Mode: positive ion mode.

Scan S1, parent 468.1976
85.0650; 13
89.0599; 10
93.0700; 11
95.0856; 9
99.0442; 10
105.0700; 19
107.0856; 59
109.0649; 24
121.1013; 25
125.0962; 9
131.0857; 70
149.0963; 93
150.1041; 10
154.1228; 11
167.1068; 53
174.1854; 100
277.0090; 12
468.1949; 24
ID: Formula candidates: C21H30N3O9+ (score 0.72, explains 96%). Top candidate: [M+H]+ of C21H29N3O9. If C21H30N3O9+: fragment formulas: 174.1854 C10H24NO+, 149.0963 C10H13O+, 131.0857 C10H11+. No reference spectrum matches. tR 470 s.

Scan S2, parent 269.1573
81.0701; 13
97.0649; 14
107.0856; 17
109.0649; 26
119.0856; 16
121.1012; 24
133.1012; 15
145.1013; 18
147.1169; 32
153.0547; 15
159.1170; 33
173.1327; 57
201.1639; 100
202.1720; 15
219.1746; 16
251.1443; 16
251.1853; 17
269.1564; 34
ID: Fragment formulas: 201.1639 C15H21+, 173.1327 C13H17+, 159.1170 C12H15+, 147.1169 C11H15+, 145.1013 C11H13+, 109.0649 C7H9O+. C15H25O2S+; most likely C15H24O2S as [M+H]+. No structure assigned. tR 473 s.

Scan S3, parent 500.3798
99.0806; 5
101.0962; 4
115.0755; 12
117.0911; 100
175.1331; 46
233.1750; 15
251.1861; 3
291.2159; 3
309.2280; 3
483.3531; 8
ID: Likely PPG (8), CC(O)COC(C)COC(C)COC(C)COC(C)COC(C)COC(C)COC(C)CO (C24H50O9, [M+NH4]+). tR 469 s.
Possible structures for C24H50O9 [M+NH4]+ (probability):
0.76 PPG (8), CC(O)COC(C)COC(C)COC(C)COC(C)COC(C)COC(C)COC(C)CO
0.05 OCCCOCCCOCCCOCCCOCCCOCCCOCCCOCCCO
0.04 CC(O)COC(C)COC(C)COC(C)COCC(C)OCC(C)OCC(C)OCC(C)O
0.15 none of these

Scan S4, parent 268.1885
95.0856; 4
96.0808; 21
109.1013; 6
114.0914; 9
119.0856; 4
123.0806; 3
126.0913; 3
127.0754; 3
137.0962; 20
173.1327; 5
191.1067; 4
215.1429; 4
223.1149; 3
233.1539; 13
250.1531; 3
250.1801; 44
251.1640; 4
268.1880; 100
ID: Best ion formula, uncertain: C13H27NNaO3+. Another ion of the same compound would help confirm this. tR 467 s.

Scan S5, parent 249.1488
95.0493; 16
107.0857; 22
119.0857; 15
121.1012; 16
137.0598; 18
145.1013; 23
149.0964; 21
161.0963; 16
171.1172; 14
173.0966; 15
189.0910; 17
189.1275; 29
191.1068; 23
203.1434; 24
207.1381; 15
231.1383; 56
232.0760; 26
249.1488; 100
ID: Losses from the precursor: H2O to 231.1383, C2H2O to 207.1381, CH2O2 to 203.1434, C2H4O2 to 189.1275. C15H21O3+; most likely C15H20O3 as [M+H]+. No structure assigned. tR 471 s.

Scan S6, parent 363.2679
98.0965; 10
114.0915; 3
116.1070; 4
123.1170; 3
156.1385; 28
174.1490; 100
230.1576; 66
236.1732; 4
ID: Low-mass fragments fit 174.1490 C9H20NO2+, 156.1385 C9H18NO+, 98.0965 C6H12N+. Formula candidates: C18H39N2O3S+ (score 0.09, explains 88%). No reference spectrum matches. tR 471 s.

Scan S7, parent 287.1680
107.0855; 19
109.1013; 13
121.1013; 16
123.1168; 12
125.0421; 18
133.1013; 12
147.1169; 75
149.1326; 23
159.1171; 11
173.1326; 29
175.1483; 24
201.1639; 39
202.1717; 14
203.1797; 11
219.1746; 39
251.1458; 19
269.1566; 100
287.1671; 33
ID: Losses from the precursor: H2O to 269.1566, 2 H2O to 251.1458. Best ion formula, uncertain: C15H27O3S+. Another ion of the same compound would help confirm this. tR 470 s.

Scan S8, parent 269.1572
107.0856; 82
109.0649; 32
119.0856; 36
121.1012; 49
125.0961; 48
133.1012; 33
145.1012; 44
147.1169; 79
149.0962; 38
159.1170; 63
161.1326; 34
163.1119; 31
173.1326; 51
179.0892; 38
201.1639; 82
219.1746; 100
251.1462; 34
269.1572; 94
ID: Losses from the precursor: H2O to 251.1462. C15H25O2S+; most likely C15H24O2S as [M+H]+. No structure assigned. tR 467 s.

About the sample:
Source given for the study: environmental samples
MS platform: Q Exactive
Study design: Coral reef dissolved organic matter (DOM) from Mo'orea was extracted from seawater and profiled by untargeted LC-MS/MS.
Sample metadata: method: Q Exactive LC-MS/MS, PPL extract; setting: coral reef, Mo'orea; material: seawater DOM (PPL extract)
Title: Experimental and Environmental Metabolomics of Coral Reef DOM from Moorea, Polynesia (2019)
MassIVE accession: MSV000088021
